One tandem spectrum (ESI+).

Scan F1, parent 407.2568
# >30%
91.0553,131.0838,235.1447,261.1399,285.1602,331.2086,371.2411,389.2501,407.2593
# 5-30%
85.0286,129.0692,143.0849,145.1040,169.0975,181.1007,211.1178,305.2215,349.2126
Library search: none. Formula: undetermined. Low-mass fragments fit 85.0286 C4H5O2+. Observed at 386 s.

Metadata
Source given for the study: unidentified soil organisms
Acquired on: TripleTOF 5600
Sample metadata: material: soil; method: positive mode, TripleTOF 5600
Data set: Nitrogen deposition soil samples
